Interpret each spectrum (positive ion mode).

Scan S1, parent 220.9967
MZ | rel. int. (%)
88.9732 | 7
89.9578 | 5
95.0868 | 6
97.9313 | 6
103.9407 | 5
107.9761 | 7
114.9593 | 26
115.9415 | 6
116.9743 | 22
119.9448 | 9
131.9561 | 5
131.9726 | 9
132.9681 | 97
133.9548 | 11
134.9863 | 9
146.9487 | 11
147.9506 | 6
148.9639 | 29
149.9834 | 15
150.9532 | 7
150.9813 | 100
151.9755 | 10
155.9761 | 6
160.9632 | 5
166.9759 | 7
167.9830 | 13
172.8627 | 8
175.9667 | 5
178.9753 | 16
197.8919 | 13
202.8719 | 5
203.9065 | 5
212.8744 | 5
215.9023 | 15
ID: Likely inorganic or metal-containing ion. Confidence 0.80. RT = 744 s

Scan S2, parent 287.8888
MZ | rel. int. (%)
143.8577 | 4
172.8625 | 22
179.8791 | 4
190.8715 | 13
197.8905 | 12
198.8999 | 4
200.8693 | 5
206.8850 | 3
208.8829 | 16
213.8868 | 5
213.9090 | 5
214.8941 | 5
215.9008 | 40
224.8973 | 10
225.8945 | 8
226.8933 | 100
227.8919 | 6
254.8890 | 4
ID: Likely inorganic or metal-containing ion. Confidence 0.80. RT = 745 s

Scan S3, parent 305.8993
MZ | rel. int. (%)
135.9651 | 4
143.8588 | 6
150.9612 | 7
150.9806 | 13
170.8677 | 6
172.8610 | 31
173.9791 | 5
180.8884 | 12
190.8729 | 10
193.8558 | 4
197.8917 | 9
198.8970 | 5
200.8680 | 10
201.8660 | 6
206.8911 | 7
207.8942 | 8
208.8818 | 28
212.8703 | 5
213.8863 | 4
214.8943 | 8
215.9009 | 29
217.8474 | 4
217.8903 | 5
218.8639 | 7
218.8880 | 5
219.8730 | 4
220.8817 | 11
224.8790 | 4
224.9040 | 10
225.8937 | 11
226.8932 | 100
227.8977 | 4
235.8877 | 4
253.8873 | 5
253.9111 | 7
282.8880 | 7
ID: Likely inorganic or metal-containing ion. Confidence 0.80. RT = 746 s

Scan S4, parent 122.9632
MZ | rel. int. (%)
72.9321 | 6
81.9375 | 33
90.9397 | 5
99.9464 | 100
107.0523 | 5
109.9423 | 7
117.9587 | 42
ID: Likely inorganic or metal-containing ion. Confidence 0.80. RT = 747 s

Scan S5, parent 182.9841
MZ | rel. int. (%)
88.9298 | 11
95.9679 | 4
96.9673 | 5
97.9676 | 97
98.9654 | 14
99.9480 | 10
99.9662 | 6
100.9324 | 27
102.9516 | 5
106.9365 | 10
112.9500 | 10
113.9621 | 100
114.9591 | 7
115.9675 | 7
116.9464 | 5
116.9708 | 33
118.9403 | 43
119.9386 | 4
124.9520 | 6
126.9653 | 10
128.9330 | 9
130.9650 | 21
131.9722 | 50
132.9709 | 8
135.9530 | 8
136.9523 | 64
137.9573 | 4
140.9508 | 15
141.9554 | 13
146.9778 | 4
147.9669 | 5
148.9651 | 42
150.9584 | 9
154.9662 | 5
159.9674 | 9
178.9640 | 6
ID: Likely inorganic or metal-containing ion. Confidence 0.80. RT = 747 s

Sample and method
Sample origin: Homo sapiens
Instrument: maXis
Material: plasma
Project: S aureus infection biomarkers
